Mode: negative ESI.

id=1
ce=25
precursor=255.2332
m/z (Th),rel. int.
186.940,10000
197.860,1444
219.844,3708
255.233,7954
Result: Best ion formula, uncertain: C16H31O2-. The spectrum may be mixed. Eluted at 2.5 min.

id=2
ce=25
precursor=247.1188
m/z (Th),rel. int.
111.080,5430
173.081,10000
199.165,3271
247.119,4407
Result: Best ion formula, uncertain: C11H19O6-. Eluted at 2.6 min.

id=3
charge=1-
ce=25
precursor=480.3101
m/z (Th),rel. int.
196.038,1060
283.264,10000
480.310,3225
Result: Probably LPE 18:0, C23H48NO7P, as [M-H]-. Eluted at 2.7 min.
Peak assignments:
- 480.310 C23H47NO7P- (precursor)
- 283.264 C18H35O2-
- 196.038 C5H11NO5P-

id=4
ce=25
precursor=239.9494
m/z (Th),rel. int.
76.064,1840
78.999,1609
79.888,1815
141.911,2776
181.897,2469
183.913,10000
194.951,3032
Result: Reads as inorganic or metal-containing ion. Eluted at 3.4 min.

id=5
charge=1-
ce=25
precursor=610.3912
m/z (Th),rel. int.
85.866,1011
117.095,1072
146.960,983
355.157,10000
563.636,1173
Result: Formula candidates: C40H52NO4- (43% of fragment height). Eluted at 3.9 min.

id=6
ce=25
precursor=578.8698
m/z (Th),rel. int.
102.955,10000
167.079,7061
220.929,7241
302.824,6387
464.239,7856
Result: Reads as inorganic or metal-containing ion. Eluted at 4.3 min.

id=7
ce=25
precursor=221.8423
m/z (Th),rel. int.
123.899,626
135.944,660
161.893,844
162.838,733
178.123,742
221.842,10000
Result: Reads as inorganic or metal-containing ion. Eluted at 4.4 min.

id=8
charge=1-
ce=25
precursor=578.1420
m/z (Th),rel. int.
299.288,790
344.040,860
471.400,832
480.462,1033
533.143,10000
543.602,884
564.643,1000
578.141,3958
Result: Formula candidates: C28H24N3O11- (46% of fragment height). Eluted at 5.2 min.

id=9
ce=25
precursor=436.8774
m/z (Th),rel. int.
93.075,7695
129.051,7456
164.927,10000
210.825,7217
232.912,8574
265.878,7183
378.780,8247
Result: Reads as inorganic or metal-containing ion. Eluted at 6.8 min.

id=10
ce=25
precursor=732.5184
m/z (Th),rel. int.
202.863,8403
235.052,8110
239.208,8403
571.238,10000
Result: Best ion formula, uncertain: C39H75NO9P-. Some main peaks are unassigned, so the spectrum may be mixed. Eluted at 7.5 min.

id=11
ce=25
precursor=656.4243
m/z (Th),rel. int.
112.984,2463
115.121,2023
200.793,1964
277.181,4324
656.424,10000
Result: Composition C39H59O8-; not identified further. The selected precursor is its M+1 isotope peak. Eluted at 7.8 min.

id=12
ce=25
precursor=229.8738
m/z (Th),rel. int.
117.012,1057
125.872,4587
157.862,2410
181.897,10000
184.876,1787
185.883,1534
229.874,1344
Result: Reads as inorganic or metal-containing ion. Eluted at 7.9 min.

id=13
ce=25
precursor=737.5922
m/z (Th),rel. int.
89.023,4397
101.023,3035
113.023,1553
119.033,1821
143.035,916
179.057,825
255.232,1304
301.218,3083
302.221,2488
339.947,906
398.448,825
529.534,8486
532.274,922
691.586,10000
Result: Mass differences fit CH2O2 to 691.586. Eluted at 7.9 min.

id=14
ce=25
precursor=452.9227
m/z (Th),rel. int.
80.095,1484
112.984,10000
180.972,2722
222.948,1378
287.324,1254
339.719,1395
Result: Reads as inorganic or metal-containing ion. Eluted at 8.7 min.

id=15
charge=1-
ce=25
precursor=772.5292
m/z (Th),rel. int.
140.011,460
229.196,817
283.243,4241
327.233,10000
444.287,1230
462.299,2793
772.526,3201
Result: A weak lead: PE O-40:8, C45H76NO7P, [M-H]-. Eluted at 8.9 min.
Peak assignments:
- 772.526 C45H75NO7P- (precursor)
- 462.299 C23H45NO6P-
- 444.287 C23H43NO5P-
- 327.233 C22H31O2-
- 283.243 C21H31-
- 229.196 C17H25-
- 140.011 C2H7NO4P-

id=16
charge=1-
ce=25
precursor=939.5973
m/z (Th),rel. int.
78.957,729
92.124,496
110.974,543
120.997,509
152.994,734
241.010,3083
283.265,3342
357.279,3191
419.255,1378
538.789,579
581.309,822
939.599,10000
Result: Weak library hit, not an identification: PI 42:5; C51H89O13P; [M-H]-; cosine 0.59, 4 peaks. Eluted at 9.1 min.

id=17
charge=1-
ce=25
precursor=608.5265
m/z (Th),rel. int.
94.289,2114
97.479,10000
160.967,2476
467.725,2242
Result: Best ion formula, uncertain: C37H70NO5-. This scan alone may not settle the call. Some main peaks are unassigned, so the spectrum may be mixed. Eluted at 9.8 min.

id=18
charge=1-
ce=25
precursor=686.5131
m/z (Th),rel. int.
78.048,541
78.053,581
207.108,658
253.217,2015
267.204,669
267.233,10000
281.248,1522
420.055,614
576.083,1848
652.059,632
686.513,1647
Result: C38H73NO7P-; most likely C38H74NO7P as [M-H]-. No structure assigned. Class: Glycerophospholipids. Eluted at 9.8 min.
Peak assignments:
- 686.513 C38H73NO7P- (precursor)
- 281.248 C18H33O2-
- 267.233 C17H31O2-
- 253.217 C16H29O2-

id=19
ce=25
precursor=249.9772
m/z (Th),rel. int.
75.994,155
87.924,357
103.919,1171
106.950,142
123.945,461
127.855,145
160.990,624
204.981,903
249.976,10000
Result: Reads as inorganic or metal-containing ion. Eluted at 9.9 min.

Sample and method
Species: Homo sapiens
Instrument: Thermo Q Exactive Orbitrap
Run details: a blank or control run
Material: renal cancer cells
Genotype: control shRNA (shNC)
Method: negative ion mode
Strain: RCC4
Extract: methanol-chloroform lipid extraction
Medium: DMEM with 10% fetal bovine serum
Project: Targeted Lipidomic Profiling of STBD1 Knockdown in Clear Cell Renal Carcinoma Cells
